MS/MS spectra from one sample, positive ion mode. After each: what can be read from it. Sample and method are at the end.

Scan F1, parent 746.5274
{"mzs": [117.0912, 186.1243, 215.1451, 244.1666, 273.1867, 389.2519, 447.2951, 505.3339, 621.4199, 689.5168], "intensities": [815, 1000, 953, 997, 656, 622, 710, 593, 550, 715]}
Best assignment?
Fragments with one fitting formula: 117.0912 C6H13O2+. No formula scored well. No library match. Elutes at 8.2 min.

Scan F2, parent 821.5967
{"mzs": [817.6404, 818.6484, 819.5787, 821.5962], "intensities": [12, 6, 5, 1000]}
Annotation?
Tentative composition C42H86NaO13+. Another ion of the same compound would help confirm this. Elutes at 8.2 min.

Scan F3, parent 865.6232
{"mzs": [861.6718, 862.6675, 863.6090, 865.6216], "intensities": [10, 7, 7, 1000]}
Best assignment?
Tentative composition C44H90NaO14+. Another ion of the same compound would help confirm this. Elutes at 8.2 min.

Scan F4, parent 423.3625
{"mzs": [95.0859, 109.1016, 121.1019, 123.1170, 135.1165, 217.1953, 219.1744, 327.2678, 339.2680, 423.3626], "intensities": [122, 143, 155, 115, 121, 170, 248, 528, 179, 1000], "ann": ["C7H11+", "C8H13+", "C9H13+", "C9H15+", "C10H15+", "C16H25+", "C15H23O+", "C23H35O+ (C7H12 lost)", "C24H35O+ (C6H12 lost)", "precursor"]}
Annotation?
Likely formula C30H46O ([M+H]+, ion C30H47O+). (p = 0.85). Elutes at 8.2 min.

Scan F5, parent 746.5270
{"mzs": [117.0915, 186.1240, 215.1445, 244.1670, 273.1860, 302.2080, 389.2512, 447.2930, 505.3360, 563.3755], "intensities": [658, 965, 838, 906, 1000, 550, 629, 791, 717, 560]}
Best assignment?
Fragments with one fitting formula: 117.0915 C6H13O2+. No formula scored well. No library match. Elutes at 8.2 min.

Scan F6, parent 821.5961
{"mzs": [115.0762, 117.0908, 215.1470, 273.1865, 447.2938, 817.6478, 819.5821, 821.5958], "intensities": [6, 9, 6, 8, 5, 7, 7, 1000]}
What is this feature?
Tentative composition C42H86NaO13+. Another ion of the same compound would help confirm this. Elutes at 8.2 min.

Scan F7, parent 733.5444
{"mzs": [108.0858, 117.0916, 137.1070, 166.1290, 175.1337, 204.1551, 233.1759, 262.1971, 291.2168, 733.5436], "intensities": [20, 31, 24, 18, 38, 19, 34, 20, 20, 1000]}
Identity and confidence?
Tentative composition C38H78NaO11+. Another ion of the same compound would help confirm this. Elutes at 8.2 min.

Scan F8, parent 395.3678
{"mzs": [81.0697, 97.1019, 131.0857, 133.1010, 145.1009, 147.1169, 157.1014, 159.1175, 199.1498, 395.3682], "intensities": [81, 52, 55, 92, 192, 114, 59, 204, 49, 1000], "ann": ["C6H9+", "C7H13+", "C10H11+", "C10H13+", "C11H13+", "C11H15+", "C12H13+", "C12H15+", "", "precursor"]}
What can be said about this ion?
Tentative composition C29H47+. Likely class: Steroids and steroid derivatives. (p = 0.88). Elutes at 8.2 min.
Candidates, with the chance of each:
Ikshusterol, CCC(CCC(C)C1CCC2C3C(O)C=C4CC(O)CCC4(C)C3CCC12C)C(C)C as [M+H-2H2O]+: 0.19
Stigmast-4-ene-3,6-diol, CCC(CCC(C)C1CCC2C3CC(O)C4=CC(O)CCC4(C)C3CCC12C)C(C)C as [M+H-2H2O]+: 0.04
CCC(CCC(C)C1CCC2C3C=CC4=CC=CCC4(C)C3CCC12C)C(C)C as [M+H]+: 0.04
none of these: 0.73
